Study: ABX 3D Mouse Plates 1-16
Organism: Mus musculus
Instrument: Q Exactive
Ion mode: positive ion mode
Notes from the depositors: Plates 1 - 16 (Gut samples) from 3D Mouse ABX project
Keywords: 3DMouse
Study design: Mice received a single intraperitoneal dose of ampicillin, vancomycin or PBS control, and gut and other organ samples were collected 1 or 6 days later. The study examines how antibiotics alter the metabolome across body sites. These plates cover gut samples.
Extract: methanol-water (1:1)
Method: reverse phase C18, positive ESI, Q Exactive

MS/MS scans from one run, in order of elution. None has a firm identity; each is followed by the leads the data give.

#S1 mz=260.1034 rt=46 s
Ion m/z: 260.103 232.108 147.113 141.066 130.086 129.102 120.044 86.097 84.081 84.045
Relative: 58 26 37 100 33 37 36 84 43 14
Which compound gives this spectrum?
Ion formula probably C13H14N3O3+. The call may need more than this one scan.
Assigned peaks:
- m/z 84.045 C4H6NO+ loss of C9H8N2O2
- m/z 84.081 C5H10N+ loss of C8H4N2O3
- m/z 120.044 C7H6NO+ loss of C6H8N2O2
- m/z 141.066 C6H9N2O2+ loss of C7H5NO
- m/z 232.108 C12H14N3O2+ loss of CO
- m/z 260.103 C13H14N3O3+ (precursor)

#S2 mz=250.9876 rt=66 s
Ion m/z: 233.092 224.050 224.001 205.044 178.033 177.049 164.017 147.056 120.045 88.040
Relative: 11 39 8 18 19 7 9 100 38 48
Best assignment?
Formula: undetermined. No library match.

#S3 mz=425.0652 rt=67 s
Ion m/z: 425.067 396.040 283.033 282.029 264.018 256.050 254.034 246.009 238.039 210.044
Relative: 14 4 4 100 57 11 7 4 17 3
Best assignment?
Tentative formulas, best first: C17H17N2O9S+ (86% of fragment height). If right, neutral C17H16N2O9S, [M+H]+. Under C17H17N2O9S+: fragment formulas: 396.040 C16H14NO9S+, 282.029 C8H12NO8S+, 264.018 C8H10NO7S+, 254.034 C7H12NO7S+, 238.039 C7H12NO6S+. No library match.
